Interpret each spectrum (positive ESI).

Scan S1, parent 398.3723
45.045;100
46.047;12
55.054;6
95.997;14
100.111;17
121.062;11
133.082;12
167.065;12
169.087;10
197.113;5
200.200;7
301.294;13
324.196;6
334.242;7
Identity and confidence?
By mass alone: 100.111 C6H14N+, 55.054 C4H7+. No formula scored well. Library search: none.

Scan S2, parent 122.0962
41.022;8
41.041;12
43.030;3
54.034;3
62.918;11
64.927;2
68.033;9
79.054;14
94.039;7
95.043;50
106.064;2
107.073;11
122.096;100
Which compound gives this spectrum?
Ion C8H12N+, likely [M+H]+ of C8H11N; structure open.

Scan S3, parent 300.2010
45.033;66 "C2H5O+"
89.059;100 "C4H9O2+ from *CCOCCO"
109.101;13 "C8H13+"
133.084;22 "C6H13O3+ from *CCOCCOCCO"
175.145;11
177.113;14
192.177;14
210.184;11
270.096;10
283.234;9
Identity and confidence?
Likely Hexaethylene glycol, OCCOCCOCCOCCOCCOCCO (C12H26O7, [M+NH4]+).
Candidates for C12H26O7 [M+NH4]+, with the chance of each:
  Hexaethylene glycol, OCCOCCOCCOCCOCCOCCO, p=88%
  other, p=12%

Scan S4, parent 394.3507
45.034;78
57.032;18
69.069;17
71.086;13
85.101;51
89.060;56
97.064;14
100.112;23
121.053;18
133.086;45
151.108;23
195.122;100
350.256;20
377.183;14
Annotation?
By mass alone: 100.112 C6H14N+, 89.060 C4H9O2+, 85.101 C6H13+, 71.086 C5H11+, 69.069 C5H9+, 57.032 C3H5O+, 45.034 C2H5O+. Commonly read as 89.060 (polyethylene glycol unit), though other structures fit. No formula scored well. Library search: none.

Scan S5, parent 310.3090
43.054;53 "C3H7+"
57.034;77 "C3H5O+"
57.070;100 "C4H9+"
58.072;63
65.019;63
72.045;66 "C3H6NO+"
81.070;71 "C6H9+"
83.085;47 "C6H11+"
93.069;91 "C7H9+"
109.097;48
111.115;73 "C8H15+"
128.103;49
156.134;57
181.195;75 "C13H25+"
Identity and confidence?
Tentatively the lipid FA 20:1 amide (C20H39NO, [M+H]+).

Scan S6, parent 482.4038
45.034;7 "C2H5O+"
45.044;14
46.048;10
89.061;100
89.098;3
114.058;4
133.088;12
175.092;7
177.115;8
239.146;7 "C10H23O6+"
263.159;5
283.174;90 "C12H27O7+"
309.257;4
Identity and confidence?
Ion C25H56NO7+, likely [M+NH4]+ of C25H52O7; structure open. Likely class: Organooxygen compounds.
Candidates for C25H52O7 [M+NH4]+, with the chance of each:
  CCCCCCCCCCCCCOCCOCCOCCOCCOCCOCCO, p=12%
  CCCCCCCCCCCC(C)OCCOCCOCCOCCOCCOCCO (in silico), p=7%
  other, p=81%

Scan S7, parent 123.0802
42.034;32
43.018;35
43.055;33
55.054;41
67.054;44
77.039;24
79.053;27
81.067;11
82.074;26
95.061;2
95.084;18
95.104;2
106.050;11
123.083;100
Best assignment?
Mass differences fit C2H6O to 77.039. By mass alone: 55.054 C4H7+, 43.055 C3H7+, 43.018 C2H3O+. No formula scored well. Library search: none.

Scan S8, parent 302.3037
43.020;2
43.056;9
59.059;7
64.977;3
70.065;14 "C4H8N+"
83.086;9 "C6H11+"
88.078;6
89.060;11
111.114;13
213.204;5
284.293;25 "C18H38NO+ loss of H2O"
302.306;100 "C18H40NO2+ (precursor)"
What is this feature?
Ion C18H40NO2+, likely [M+H]+ of C18H39NO2; structure open.
Candidates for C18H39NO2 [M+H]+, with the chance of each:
  1-(hydroxyamino)octadecan-2-ol, CCCCCCCCCCCCCCCCC(O)CNO, p=27%
  other, p=73%

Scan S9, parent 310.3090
40.962;29
55.055;33 "C4H7+"
57.070;68 "C4H9+"
67.054;37 "C5H7+"
69.069;100 "C5H9+"
79.055;58 "C6H7+"
83.085;91 "C6H11+"
85.064;60 "C5H9O+"
89.040;30
91.051;43
111.081;34 "C7H11O+"
111.116;75 "C8H15+"
177.109;42
310.309;34 "C20H40NO+ (precursor)"
Best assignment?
Best ion formula, uncertain: C20H40NO+.

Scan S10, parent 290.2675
56.050;11 "C3H6N+"
58.029;8 "C2H4NO+"
74.061;22 "C3H8NO+"
85.065;13 "C5H9O+"
88.076;9 "C4H10NO+"
97.065;7 "C6H9O+"
122.081;30 "C4H12NO3+"
167.141;11
207.124;6
218.118;6
219.171;8
242.184;7
242.245;42
290.268;100 "C16H36NO3+ (precursor)"
Which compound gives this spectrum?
Best ion formula, uncertain: C16H36NO3+. This scan alone may not settle the call.
Candidates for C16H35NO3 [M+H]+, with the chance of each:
  N,N-bis(2-hydroxyethyl)dodecan-1-amine oxide, CCCCCCCCCCCC[N+]([O-])(CCO)CCO, p=39%
  other, p=61%

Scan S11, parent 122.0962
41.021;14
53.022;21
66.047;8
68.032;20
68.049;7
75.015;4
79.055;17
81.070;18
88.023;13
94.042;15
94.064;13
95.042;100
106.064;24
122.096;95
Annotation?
Ion C8H12N+, likely [M+H]+ of C8H11N; structure open.

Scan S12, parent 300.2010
45.034;100 "C2H5O+"
45.057;4
71.084;10 "C5H11+"
87.043;5 "C4H7O2+"
89.059;54 "C4H9O2+ from *CCOCCO"
97.101;8 "C7H13+"
101.057;4
111.043;4 "C6H7O2+"
133.086;64 "C6H13O3+ from *CCOCCOCCO"
159.080;6 "C11H11O+"
177.115;16
244.258;9
282.285;12
283.177;9 "C12H27O7+ loss of NH3"
Best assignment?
Likely Hexaethylene glycol, OCCOCCOCCOCCOCCOCCO (C12H26O7, [M+NH4]+).
Candidates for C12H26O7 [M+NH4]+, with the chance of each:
  Hexaethylene glycol, OCCOCCOCCOCCOCCOCCO, p=88%
  other, p=12%

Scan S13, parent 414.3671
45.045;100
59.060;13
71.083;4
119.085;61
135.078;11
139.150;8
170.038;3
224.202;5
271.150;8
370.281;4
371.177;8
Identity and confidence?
By mass alone: 59.060 C2H7N2+. Ranked ion formulas (unconfirmed): C23H48N3O3+ (score 0.37, explains 62%). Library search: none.

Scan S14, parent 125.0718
41.039;11 "C3H5+ loss of C3H4N2O"
42.034;100 "C2H4N+ loss of C4H5NO"
43.017;7 "C2H3O+ loss of C4H6N2"
43.036;3
55.054;4
57.071;15 "C4H9+ loss of C2N2O"
59.059;10 "C2H7N2+ loss of C4H2O"
66.035;7
77.038;8
84.043;72 "C4H6NO+ loss of C2H3N"
107.058;7
108.040;5
Identity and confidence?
Best ion formula, uncertain: C6H9N2O+. This scan alone may not settle the call.

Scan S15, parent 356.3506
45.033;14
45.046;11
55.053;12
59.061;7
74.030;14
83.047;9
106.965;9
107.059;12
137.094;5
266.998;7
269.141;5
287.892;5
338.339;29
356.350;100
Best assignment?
Best ion formula, uncertain: C22H46NO2+.

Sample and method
Sample origin: Homo sapiens
MS platform: 6545 Q-TOF LC/MS
Dataset: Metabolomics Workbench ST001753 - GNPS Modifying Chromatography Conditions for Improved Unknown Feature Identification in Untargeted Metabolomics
